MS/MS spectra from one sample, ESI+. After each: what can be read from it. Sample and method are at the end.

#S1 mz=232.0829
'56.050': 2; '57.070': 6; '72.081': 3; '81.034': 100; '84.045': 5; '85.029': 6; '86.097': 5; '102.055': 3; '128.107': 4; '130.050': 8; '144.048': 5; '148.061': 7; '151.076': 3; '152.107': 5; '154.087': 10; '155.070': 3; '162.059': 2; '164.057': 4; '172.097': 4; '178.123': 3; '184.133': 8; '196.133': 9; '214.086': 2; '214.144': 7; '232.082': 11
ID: Ion C10H10N5O2+, likely [M+H]+ of C10H9N5O2; structure open. Retention 1.4 min.
Assigned peaks: 81.034: C5H5O+; 84.045: C4H6NO+; 85.029: C4H5O2+; 164.057: C6H6N5O+ (C4H4O lost); 232.082: precursor

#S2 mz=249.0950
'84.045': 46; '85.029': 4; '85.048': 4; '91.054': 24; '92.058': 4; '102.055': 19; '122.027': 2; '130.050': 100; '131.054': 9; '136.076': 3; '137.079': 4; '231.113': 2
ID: Tentatively N-Phenylacetylglutamic acid, O=C(O)CCC(NC(=O)Cc1ccccc1)C(=O)O or a related isomer (C13H15NO5, [M+H-H2O]+). Likely class: Carboxylic acids and derivatives. What was isolated is the M+1 isotope of that ion. Retention 1.5 min.

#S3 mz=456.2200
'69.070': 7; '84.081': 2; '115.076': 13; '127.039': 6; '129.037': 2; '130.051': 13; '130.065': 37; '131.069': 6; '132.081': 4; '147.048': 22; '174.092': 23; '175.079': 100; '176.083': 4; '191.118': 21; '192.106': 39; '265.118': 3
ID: By mass alone: 130.065 C9H8N+, 130.051 C5H8NO3+, 69.070 C5H9+. Often a marker: 130.065 (indole methylene); isomers are possible. Retention 1.5 min.

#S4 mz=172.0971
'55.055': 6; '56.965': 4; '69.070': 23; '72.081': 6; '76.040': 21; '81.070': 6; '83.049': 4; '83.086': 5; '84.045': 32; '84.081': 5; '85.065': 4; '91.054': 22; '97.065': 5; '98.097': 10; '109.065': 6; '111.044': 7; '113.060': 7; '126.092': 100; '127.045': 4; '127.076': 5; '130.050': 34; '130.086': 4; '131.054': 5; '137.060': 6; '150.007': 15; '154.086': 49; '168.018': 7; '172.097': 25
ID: Ion C8H14NO3+, likely [M+H]+ of C8H13NO3; structure open. Retention 1.5 min.
Assigned peaks: 55.055: C4H7+; 69.070: C5H9+; 72.081: C4H10N+; 76.040: C2H6NO2+ (C6H8O lost); 81.070: C6H9+ (C2H5NO3 lost); 83.086: C6H11+ (C2H3NO3 lost); 84.045: C4H6NO+ (C4H8O2 lost); 84.081: C5H10N+ (C3H4O3 lost); 85.065: C5H9O+ (C3H5NO2 lost); 91.054: C7H7+ (CH7NO3 lost); 97.065: C6H9O+ (C2H5NO2 lost); 98.097: C6H12N+ (C2H2O3 lost); 109.065: C7H9O+ (CH5NO2 lost); 111.044: C6H7O2+ (C2H7NO lost); 113.060: C6H9O2+ (C2H5NO lost); 126.092: C7H12NO+ (CH2O2 lost); 127.076: C7H11O2+ (CH3NO lost); 130.050: C5H8NO3+ (C3H6 lost); 130.086: C6H12NO2+ (C2H2O lost); 137.060: C8H9O2+ (H2O + NH3 lost); 154.086: C8H12NO2+ (H2O lost); 172.097: precursor

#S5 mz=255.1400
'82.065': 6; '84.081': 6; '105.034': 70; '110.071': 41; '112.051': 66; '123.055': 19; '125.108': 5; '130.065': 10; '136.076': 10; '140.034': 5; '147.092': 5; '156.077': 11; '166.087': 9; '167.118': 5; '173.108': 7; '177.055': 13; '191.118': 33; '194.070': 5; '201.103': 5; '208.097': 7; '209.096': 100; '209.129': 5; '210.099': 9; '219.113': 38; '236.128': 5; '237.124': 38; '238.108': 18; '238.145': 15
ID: Not annotated. Retention 1.6 min.

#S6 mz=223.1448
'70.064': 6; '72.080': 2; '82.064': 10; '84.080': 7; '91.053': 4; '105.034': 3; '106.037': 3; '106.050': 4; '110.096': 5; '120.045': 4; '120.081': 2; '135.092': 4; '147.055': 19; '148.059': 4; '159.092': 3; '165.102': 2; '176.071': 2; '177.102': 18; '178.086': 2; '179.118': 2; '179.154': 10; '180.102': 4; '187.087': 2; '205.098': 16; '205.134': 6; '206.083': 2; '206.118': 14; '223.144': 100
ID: Ion formula probably C12H19N2O2+. Retention 1.6 min.
Assigned peaks: 70.064: C4H8N+; 72.080: C4H10N+; 82.064: C5H8N+; 84.080: C5H10N+; 91.053: C7H7+; 105.034: C7H5O+; 110.096: C7H12N+; 120.045: C7H6NO+; 120.081: C8H10N+; 135.092: C8H11N2+ (C4H8O2 lost); 159.092: C10H11N2+ (C2H8O2 lost); 165.102: C9H13N2O+ (C3H6O lost); 177.102: C10H13N2O+ (C2H6O lost); 178.086: C10H12NO2+ (C2H7N lost); 179.118: C10H15N2O+ (C2H4O lost); 179.154: C11H19N2+ (CO2 lost); 180.102: C10H14NO2+ (C2H5N lost); 205.134: C12H17N2O+ (H2O lost); 206.118: C12H16NO2+ (NH3 lost); 223.144: precursor

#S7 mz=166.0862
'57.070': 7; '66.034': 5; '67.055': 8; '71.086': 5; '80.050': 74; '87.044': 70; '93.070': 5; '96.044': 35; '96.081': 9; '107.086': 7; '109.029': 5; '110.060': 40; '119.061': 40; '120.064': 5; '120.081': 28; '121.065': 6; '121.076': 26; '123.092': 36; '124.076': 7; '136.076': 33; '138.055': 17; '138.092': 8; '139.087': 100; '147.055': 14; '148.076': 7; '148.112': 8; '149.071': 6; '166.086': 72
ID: Composition C9H12NO2+; not identified further. Retention 1.6 min.
Assigned peaks: 57.070: C4H9+; 66.034: C4H4N+; 67.055: C5H7+ (C4H5NO2 lost); 80.050: C5H6N+ (C4H6O2 lost); 87.044: C4H7O2+ (C5H5N lost); 93.070: C7H9+ (C2H3NO2 lost); 96.044: C5H6NO+ (C4H6O lost); 96.081: C6H10N+ (C3H2O2 lost); 107.086: C8H11+ (CHNO2 lost); 109.029: C6H5O2+ (C3H7N lost); 110.060: C6H8NO+ (C3H4O lost); 120.081: C8H10N+ (CH2O2 lost); 124.076: C7H10NO+ (C2H2O lost); 136.076: C8H10NO+ (CH2O lost); 138.055: C7H8NO2+ (C2H4 lost); 138.092: C8H12NO+ (CO lost); 148.076: C9H10NO+ (H2O lost); 166.086: precursor

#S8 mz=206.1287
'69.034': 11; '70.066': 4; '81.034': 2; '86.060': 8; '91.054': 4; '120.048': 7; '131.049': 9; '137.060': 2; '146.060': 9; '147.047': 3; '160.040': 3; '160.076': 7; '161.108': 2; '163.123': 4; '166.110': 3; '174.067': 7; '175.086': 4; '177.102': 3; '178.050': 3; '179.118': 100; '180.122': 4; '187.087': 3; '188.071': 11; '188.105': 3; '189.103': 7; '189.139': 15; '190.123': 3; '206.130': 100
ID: Tentative formulas, best first: C11H16N3O+ (65% of fragment height). If right, neutral C11H15N3O, [M+H]+. Assuming C11H16N3O+: fragments: 189.103 C11H13N2O+, 179.118 C10H15N2O+, 175.086 C10H11N2O+, 163.123 C10H15N2+, 160.076 C10H10NO+, 146.060 C9H8NO+, 131.049 C9H7O+, 91.054 C7H7+, 86.060 C4H8NO+, 69.034 C4H5O+. Losses from the precursor: HCN to 179.118. Retention 1.6 min.

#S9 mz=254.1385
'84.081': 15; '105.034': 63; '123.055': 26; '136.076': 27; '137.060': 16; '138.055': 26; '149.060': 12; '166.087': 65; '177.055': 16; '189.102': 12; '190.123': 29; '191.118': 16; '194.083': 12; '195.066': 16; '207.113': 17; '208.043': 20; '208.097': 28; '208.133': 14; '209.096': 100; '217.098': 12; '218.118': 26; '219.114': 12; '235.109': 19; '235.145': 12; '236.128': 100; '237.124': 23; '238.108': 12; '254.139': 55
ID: Ion C13H20NO4+, likely [M+H]+ of C13H19NO4; structure open. Retention 1.6 min.
Assigned peaks: 84.081: C5H10N+; 105.034: C7H5O+; 136.076: C8H10NO+; 137.060: C8H9O2+; 138.055: C7H8NO2+; 149.060: C9H9O2+; 166.087: C9H12NO2+ (C4H8O2 lost); 177.055: C10H9O3+ (C3H11NO lost); 190.123: C12H16NO+ (CH2O2 + H2O lost); 195.066: C10H11O4+ (C3H9N lost); 208.097: C11H14NO3+ (C2H6O lost); 208.133: C12H18NO2+ (CH2O2 lost); 218.118: C13H16NO2+ (2 H2O lost); 236.128: C13H18NO3+ (H2O lost); 238.108: C12H16NO4+ (CH4 lost); 254.139: precursor
Chance of each structure for C13H19NO4 [M+H]+: Cladosporiumin N, CC(O)CC=CC(O)=C1C(=O)NC(C(C)C)C1=O: 0.14; something else: 0.86

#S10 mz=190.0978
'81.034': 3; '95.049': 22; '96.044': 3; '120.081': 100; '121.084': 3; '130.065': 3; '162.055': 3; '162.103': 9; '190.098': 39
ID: Ion formula probably C10H12N3O+. The call may need more than this one scan. Retention 1.7 min.
Assigned peaks: 95.049: C6H7O+ (C4H5N3 lost); 120.081: C8H10N+ (C2H2N2O lost); 162.103: C9H12N3+ (CO lost); 190.098: precursor
Chance of each structure for C10H11N3O [M+H]+: 2-amino-4-benzyl-1,4-dihydroimidazol-5-one, NC1=NC(Cc2ccccc2)C(=O)N1: 0.10; something else: 0.90

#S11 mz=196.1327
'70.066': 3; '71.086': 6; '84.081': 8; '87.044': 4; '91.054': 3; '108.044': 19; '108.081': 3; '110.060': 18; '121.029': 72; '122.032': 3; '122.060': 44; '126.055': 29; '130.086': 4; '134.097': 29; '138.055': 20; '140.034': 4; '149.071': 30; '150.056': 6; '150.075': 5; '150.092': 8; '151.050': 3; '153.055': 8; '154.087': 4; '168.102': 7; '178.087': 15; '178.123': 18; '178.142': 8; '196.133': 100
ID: Ion formula probably C11H18NO2+. Retention 1.7 min.
Assigned peaks: 70.066: C4H8N+; 71.086: C5H11+; 84.081: C5H10N+; 87.044: C4H7O2+; 108.044: C6H6NO+ (C5H12O lost); 108.081: C7H10N+ (C4H8O2 lost); 110.060: C6H8NO+ (C5H10O lost); 122.060: C7H8NO+ (C4H10O lost); 126.055: C6H8NO2+ (C5H10 lost); 130.086: C6H12NO2+ (C5H6 lost); 134.097: C9H12N+ (C2H6O2 lost); 138.055: C7H8NO2+ (C4H10 lost); 150.092: C9H12NO+ (C2H6O lost); 154.087: C8H12NO2+ (C3H6 lost); 168.102: C9H14NO2+ (C2H4 lost); 178.123: C11H16NO+ (H2O lost); 196.133: precursor

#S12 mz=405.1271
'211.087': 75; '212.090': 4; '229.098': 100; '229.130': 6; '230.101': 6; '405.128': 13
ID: Tentative formulas, best first: C20H19F2N2O5+ (100% of fragment height). If right, neutral C20H18F2N2O5, [M+H]+. Retention 1.7 min.

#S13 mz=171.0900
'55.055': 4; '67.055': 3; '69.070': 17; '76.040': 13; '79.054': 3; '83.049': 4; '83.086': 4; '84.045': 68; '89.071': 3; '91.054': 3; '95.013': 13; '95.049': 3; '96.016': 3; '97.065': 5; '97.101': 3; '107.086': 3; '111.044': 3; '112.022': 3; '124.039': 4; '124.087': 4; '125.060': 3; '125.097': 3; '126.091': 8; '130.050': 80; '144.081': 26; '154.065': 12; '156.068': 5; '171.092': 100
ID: By mass alone: 144.081 C10H10N+, 130.050 C5H8NO3+, 69.070 C5H9+, 55.055 C4H7+. Retention 1.7 min.

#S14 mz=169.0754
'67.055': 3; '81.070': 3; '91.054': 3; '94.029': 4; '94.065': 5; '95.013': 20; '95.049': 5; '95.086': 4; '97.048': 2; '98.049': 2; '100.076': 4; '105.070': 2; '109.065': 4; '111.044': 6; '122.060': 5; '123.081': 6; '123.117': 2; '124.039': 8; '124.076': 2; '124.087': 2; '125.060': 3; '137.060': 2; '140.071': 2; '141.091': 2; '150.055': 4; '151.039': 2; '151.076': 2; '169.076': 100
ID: By mass alone: 105.070 C8H9+, 95.086 C7H11+, 95.013 C5H3O2+, 94.065 C6H8N+, 91.054 C7H7+, 67.055 C5H7+. Retention 1.8 min.

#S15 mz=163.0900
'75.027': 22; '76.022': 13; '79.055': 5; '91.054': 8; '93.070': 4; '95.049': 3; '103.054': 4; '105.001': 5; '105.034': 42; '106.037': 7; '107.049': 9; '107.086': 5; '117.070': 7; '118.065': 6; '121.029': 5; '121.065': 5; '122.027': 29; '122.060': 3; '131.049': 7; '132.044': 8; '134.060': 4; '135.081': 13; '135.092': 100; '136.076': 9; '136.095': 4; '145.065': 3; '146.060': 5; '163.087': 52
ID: No annotation. Retention 1.8 min.

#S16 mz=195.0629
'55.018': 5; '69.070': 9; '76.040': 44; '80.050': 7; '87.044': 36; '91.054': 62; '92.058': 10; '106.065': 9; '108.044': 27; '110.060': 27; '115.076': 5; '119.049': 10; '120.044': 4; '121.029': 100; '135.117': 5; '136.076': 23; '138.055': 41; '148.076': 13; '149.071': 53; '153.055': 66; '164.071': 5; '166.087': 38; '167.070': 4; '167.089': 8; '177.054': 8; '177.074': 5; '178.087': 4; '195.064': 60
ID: By mass alone: 87.044 C4H7O2+, 76.040 C2H6NO2+, 69.070 C5H9+, 55.018 C3H3O+. Retention 1.8 min.

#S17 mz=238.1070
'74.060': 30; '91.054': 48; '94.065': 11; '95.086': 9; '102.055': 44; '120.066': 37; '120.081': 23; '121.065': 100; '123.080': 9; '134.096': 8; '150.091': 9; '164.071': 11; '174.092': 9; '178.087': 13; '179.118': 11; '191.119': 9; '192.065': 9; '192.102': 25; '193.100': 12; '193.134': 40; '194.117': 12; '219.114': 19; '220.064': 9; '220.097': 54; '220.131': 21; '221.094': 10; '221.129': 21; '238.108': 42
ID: Ion C12H16NO4+, likely [M+H]+ of C12H15NO4; structure open. Retention 1.8 min.
Assigned peaks: 74.060: C3H8NO+; 91.054: C7H7+; 94.065: C6H8N+; 95.086: C7H11+; 102.055: C4H8NO2+; 120.066: C4H10NO3+; 120.081: C8H10N+; 121.065: C8H9O+; 123.080: C8H11O+; 134.096: C9H12N+; 150.091: C9H12NO+ (C3H4O3 lost); 164.071: C9H10NO2+ (C3H6O2 lost); 174.092: C11H12NO+ (CH2O2 + H2O lost); 178.087: C10H12NO2+ (C2H4O2 lost); 192.065: C10H10NO3+ (C2H6O lost); 192.102: C11H14NO2+ (CH2O2 lost); 194.117: C11H16NO2+ (CO2 lost); 220.097: C12H14NO3+ (H2O lost); 238.108: precursor
Chance of each structure for C12H15NO4 [M+H]+: phenylacetylthreonine, CC(O)C(NC(=O)Cc1ccccc1)C(=O)O: 0.14; something else: 0.86

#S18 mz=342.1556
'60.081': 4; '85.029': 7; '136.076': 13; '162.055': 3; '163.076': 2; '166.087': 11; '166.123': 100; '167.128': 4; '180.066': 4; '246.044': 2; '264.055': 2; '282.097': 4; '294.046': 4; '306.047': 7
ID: Ion C16H24NO7+, likely [M+H]+ of C16H23NO7; structure open. Retention 1.9 min.
Assigned peaks: 85.029: C4H5O2+; 136.076: C8H10NO+; 166.087: C9H12NO2+; 166.123: C10H16NO+

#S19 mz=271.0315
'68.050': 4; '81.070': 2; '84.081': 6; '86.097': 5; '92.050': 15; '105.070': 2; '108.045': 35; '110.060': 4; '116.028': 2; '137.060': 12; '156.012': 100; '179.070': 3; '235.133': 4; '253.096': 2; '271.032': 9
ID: Likely sulfamethizole, Cc1nnc(NS(=O)(=O)c2ccc(N)cc2)s1 (C9H10N4O2S2, [M+H]+). Likely class: Benzene and substituted derivatives. Retention 1.9 min.
Assigned peaks: 92.050: C6H6N+ (piece *c1ccc(N)cc1); 108.045: C6H6NO+; 110.060: C6H8NO+; 156.012: C6H6NO2S+ (piece *S(=O)(=O)c1ccc(N)cc1); 271.032: precursor
Chance of each structure for C9H10N4O2S2 [M+H]+: sulfamethizole, Cc1nnc(NS(=O)(=O)c2ccc(N)cc2)s1: 0.89; something else: 0.11

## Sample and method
Organism or sample type: Homo sapiens
Instrument: Q Exactive
Extract: methanol
Material: urine
Clinical group: healthy
Method: C18 positive ESI, Q Exactive
Study: Amerindians UrbanizationGradient
Tags: feces, urine, skin, urban
